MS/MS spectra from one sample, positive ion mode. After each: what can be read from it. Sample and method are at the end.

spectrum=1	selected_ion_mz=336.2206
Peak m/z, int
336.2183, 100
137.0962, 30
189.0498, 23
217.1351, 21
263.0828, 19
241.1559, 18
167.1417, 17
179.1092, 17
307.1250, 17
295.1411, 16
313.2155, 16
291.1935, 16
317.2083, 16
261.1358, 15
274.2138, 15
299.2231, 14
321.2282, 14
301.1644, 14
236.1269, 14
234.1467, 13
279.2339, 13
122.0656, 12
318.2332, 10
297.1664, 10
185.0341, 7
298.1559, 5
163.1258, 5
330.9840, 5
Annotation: Tentative composition C16H34NO4S+. Another ion of the same compound would help confirm this. RT = 5.1 min

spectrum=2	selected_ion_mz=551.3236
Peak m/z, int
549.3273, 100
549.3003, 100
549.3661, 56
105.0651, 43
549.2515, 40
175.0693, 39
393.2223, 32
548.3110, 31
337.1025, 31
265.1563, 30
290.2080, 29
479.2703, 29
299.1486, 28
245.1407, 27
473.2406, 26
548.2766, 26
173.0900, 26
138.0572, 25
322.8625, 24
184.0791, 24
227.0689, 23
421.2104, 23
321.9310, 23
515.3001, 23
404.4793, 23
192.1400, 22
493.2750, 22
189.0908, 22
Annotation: Precursor loses 2 H2O to 515.3001. By mass alone: 105.0651 C3H9N2O2+. No confident formula. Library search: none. RT = 4.5 min

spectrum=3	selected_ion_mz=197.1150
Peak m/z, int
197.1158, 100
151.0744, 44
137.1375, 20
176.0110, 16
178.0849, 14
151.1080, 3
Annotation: Tentative composition C9H18NaO3+. Another ion of the same compound would help confirm this. RT = 3.5 min

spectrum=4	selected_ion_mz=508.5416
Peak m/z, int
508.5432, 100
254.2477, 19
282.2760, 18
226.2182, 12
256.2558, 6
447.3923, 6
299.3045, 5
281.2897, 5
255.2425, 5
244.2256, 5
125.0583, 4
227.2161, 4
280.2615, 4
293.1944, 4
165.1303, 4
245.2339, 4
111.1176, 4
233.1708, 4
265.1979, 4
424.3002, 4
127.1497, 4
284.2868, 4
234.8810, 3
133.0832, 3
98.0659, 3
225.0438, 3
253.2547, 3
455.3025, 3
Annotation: Tentative composition C34H70NO+. A better scan would help confirm this. RT = 9.7 min

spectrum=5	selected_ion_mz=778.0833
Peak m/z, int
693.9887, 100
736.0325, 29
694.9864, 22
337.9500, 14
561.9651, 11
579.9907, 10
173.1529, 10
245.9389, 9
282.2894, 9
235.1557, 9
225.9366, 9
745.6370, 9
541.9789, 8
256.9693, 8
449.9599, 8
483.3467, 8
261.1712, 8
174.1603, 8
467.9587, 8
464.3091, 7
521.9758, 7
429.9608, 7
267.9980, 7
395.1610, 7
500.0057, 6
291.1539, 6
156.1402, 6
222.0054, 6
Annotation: Precursor loses C3H6 to 736.0325. By mass alone: 174.1603 C8H20N3O+. No confident formula. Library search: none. RT = 9.8 min

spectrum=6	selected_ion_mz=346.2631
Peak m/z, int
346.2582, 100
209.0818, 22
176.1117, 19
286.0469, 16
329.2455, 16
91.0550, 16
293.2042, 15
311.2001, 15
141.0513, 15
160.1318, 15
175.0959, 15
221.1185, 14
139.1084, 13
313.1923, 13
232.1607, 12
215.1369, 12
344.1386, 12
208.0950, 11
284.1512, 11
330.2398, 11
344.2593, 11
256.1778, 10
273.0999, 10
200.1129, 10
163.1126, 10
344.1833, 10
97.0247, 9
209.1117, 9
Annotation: By mass alone: 91.0550 C7H7+. Often a marker: 91.0550 (benzyl or tropylium); isomers are possible. No confident formula. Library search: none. RT = 3.6 min

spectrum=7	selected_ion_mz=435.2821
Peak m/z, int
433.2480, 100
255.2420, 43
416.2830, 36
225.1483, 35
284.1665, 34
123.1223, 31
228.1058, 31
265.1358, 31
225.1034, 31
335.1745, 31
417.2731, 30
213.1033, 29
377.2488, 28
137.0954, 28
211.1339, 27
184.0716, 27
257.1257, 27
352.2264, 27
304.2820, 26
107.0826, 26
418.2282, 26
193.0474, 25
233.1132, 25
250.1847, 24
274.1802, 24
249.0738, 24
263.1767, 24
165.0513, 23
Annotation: Precursor loses H2O to 417.2731. No confident formula. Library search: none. RT = 4.5 min

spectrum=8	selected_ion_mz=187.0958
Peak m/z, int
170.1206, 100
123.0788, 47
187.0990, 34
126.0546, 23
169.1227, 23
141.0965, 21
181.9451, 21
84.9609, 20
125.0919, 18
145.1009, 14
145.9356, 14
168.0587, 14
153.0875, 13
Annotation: Tentative composition C9H15O4+. A better scan would help confirm this. Some main peaks are unassigned, so the spectrum may be mixed. RT = 2.4 min

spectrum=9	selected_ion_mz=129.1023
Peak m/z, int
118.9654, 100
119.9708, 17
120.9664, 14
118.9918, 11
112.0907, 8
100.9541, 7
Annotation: Tentative composition C6H13N2O+. Some main peaks are unassigned, so the spectrum may be mixed. RT = 10.0 min

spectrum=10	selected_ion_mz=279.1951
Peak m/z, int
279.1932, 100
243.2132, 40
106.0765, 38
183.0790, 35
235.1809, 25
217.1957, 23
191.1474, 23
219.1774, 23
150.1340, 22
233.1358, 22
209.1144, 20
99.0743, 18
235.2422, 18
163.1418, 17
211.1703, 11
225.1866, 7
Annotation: Tentative composition C17H27O3+. RT = 5.6 min

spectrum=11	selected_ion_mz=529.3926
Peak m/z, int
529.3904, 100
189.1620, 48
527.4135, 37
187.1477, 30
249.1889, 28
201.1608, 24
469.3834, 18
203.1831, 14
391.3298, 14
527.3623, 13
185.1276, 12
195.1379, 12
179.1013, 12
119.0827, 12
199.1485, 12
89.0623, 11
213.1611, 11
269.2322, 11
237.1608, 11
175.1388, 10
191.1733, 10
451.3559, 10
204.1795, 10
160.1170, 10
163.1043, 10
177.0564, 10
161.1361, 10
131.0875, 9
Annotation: Composition C33H53O5+; not identified further. A better scan would help confirm this. RT = 8.1 min

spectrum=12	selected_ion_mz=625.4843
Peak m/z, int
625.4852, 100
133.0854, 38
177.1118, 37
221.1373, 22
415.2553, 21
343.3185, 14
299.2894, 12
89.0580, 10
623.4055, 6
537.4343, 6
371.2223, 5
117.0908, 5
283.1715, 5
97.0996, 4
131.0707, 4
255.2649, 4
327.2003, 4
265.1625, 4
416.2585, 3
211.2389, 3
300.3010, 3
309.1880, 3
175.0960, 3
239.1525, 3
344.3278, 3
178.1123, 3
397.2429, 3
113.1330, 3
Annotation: Tentatively CCCCCCCCCCCCCCCOCCOCCOCCOCCOCCOCCOCCOCCOCCO or a related isomer (C33H68O10, [M+H]+). Likely class: Organooxygen compounds. Estimated probability 0.51. RT = 7.6 min.
Ranked candidates for C33H68O10 [M+H]+: 0.34 CCCCCCCCCCCCCCCOCCOCCOCCOCCOCCOCCOCCOCCOCCO; 0.66 none of these
Fragment ions: m/z 113.1330 C8H17+; m/z 117.0908 C6H13O2+; m/z 131.0707 C6H11O3+; m/z 133.0854 C6H13O3+; m/z 175.0960 C8H15O4+; m/z 177.1118 C8H17O4+; m/z 221.1373 C10H21O5+; m/z 265.1625 C12H25O6+; m/z 309.1880 C14H29O7+; m/z 327.2003 C14H31O8+; m/z 343.3185 C21H43O3+; m/z 397.2429 C18H37O9+; m/z 415.2553 C18H39O10+; m/z 537.4343 C29H61O8+ (loss of C4H8O2); m/z 625.4852 precursor

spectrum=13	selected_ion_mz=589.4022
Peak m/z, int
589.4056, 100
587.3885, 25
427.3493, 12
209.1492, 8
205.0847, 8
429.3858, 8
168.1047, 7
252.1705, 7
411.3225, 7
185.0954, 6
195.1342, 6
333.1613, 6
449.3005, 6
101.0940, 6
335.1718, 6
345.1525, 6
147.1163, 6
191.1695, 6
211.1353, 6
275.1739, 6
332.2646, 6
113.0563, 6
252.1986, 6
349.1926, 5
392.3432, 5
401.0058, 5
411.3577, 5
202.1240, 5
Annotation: Precursor loses C6H10O5 to 427.3493. By mass alone: 147.1163 C11H15+. No confident formula. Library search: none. RT = 8.5 min

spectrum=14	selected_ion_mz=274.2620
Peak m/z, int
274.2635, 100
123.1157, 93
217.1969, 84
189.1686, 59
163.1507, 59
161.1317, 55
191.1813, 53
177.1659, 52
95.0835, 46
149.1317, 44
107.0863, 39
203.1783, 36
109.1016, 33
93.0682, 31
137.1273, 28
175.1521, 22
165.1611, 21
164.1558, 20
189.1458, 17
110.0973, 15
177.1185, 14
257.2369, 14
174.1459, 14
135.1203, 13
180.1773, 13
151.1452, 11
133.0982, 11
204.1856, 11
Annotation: No confident formula. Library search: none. RT = 7.5 min

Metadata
Species: Homo sapiens
Acquired on: maXis
Preparation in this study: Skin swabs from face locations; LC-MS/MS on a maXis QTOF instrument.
Treatment: Colgate facial cleanser
Material: facial skin swab
Time: day 14, 24 hours after use
Dataset: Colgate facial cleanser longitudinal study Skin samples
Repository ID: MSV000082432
